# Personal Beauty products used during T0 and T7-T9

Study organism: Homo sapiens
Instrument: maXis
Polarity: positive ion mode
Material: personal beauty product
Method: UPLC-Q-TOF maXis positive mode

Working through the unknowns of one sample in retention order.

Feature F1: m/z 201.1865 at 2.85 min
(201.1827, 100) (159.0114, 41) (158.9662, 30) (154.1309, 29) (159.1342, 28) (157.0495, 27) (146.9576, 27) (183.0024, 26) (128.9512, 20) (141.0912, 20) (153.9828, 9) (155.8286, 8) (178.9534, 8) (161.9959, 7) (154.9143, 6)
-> Tentative composition C12H25O2+. A better scan would help confirm this. Some main peaks are unassigned, so the spectrum may be mixed.

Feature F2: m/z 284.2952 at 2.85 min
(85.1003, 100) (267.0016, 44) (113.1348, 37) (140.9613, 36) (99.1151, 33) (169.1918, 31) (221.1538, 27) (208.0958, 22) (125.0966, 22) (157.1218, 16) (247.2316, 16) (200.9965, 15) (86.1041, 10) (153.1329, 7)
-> Assigned ions: 125.0966 C8H13O+, 85.1003 C6H13+. The ion is C18H38NO+. Some main peaks are unassigned, so the spectrum may be mixed.

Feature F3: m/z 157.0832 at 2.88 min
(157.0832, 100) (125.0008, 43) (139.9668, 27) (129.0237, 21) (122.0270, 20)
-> Tentative composition C6H14NaO3+. This ion alone may not settle the call.

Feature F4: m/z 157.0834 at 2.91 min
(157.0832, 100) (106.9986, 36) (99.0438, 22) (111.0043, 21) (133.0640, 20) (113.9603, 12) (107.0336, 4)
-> Tentative composition C6H14NaO3+. This ion alone may not settle the call.

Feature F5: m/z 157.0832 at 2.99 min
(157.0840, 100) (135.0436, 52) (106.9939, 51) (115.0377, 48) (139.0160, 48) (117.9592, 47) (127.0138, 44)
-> Tentative composition C6H14NaO3+. This ion alone may not settle the call. Some main peaks are unassigned, so the spectrum may be mixed.

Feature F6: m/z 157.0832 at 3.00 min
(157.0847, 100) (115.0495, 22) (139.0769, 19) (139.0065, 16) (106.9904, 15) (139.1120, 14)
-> Tentative composition C6H14NaO3+. This ion alone may not settle the call.

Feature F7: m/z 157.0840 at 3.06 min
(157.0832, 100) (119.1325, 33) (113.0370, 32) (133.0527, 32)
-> The ion is C6H14NaO3+. This ion alone may not settle the call.

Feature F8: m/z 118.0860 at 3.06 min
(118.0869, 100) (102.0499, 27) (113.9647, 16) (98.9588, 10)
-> Tentative composition C5H12NO2+.

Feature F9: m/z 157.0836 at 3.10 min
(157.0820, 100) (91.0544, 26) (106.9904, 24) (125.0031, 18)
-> Tentative composition C6H14NaO3+. This ion alone may not settle the call.

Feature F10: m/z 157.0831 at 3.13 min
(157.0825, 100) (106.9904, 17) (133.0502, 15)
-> Tentative composition C6H14NaO3+. This ion alone may not settle the call.

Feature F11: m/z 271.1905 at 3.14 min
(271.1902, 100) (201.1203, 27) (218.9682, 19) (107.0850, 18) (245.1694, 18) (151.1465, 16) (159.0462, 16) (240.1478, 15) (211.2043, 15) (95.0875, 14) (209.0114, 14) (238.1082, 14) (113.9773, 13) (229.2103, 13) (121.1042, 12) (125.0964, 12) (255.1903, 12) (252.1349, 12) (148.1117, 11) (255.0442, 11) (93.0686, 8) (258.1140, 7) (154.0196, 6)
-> Tentative composition C15H27O4+. This ion alone may not settle the call. Some main peaks are unassigned, so the spectrum may be mixed.

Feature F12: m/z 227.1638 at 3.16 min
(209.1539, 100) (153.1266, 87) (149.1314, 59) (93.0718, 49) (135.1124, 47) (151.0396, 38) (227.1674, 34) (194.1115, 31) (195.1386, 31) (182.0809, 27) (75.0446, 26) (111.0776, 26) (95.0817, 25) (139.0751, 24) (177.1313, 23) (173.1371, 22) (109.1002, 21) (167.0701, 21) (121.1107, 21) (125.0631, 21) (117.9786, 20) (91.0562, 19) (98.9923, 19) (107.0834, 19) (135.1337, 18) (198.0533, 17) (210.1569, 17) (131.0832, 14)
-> Neutral losses: H2O to 209.1539, CH4O to 195.1386. Fragments: 209.1539 C13H21O2+, 195.1386 C12H19O2+, 153.1266 C10H17O+, 149.1314 C11H17+, 139.0751 C8H11O2+, 75.0446 C3H7O2+. C13H23O3+; most likely C13H22O3 as [M+H]+. No structure assigned. Some main peaks are unassigned, so the spectrum may be mixed.

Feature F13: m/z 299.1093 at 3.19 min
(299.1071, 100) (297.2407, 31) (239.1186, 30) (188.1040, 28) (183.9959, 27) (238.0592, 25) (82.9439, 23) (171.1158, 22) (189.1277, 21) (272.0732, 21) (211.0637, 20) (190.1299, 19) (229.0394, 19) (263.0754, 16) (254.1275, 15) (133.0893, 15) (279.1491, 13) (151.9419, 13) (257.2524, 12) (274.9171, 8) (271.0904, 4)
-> Tentative composition C12H20NaO7+. A better scan would help confirm this. Some main peaks are unassigned, so the spectrum may be mixed.

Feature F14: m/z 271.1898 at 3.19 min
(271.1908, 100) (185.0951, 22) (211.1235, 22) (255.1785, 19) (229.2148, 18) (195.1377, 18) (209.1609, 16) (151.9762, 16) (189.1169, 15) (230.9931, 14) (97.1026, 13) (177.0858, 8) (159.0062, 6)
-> Tentative composition C15H27O4+. This ion alone may not settle the call.

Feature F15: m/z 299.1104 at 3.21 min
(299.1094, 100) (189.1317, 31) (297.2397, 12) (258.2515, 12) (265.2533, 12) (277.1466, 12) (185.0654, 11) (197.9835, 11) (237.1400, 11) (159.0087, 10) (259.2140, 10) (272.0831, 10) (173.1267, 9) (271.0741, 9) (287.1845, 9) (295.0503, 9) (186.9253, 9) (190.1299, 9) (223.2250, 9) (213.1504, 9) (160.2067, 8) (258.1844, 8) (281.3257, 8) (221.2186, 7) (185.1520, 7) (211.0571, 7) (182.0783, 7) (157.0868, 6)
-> Tentative composition C12H20NaO7+. A better scan would help confirm this.

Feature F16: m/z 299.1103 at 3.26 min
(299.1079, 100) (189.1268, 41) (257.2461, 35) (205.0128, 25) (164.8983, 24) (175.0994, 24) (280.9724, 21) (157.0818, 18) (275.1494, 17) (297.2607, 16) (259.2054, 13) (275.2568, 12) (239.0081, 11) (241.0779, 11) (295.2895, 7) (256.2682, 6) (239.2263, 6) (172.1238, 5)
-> The ion is C12H20NaO7+. This ion alone may not settle the call. Some main peaks are unassigned, so the spectrum may be mixed.

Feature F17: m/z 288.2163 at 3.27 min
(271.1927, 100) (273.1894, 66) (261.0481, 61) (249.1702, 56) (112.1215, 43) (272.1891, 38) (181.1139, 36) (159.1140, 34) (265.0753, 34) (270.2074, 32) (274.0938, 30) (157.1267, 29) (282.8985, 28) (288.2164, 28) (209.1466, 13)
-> Tentative composition C15H30NO4+. Some main peaks are unassigned, so the spectrum may be mixed.

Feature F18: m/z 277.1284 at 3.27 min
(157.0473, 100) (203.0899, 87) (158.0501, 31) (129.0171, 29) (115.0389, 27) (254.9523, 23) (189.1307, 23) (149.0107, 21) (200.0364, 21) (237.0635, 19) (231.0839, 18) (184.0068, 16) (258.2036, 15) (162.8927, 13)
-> Peaks explained: 203.0899 C9H15O5+, 129.0171 C5H5O4+, 115.0389 C5H7O3+. The ion is C12H21O7+. Some main peaks are unassigned, so the spectrum may be mixed.

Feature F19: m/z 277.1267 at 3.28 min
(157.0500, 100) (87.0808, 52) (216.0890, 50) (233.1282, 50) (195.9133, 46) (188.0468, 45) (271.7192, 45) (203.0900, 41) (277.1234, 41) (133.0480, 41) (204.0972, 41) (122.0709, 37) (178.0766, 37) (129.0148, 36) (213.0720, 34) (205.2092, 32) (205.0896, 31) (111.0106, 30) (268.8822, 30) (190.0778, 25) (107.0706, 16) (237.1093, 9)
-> Fragment formulas: 157.0500 C7H9O4+, 87.0808 C5H11O+. [M+H]+ of C12H20O7; best candidate, uncertain: Triethyl citrate, CCOC(=O)CC(O)(CC(=O)OCC)C(=O)OCC. Some main peaks are unassigned, so the spectrum may be mixed.
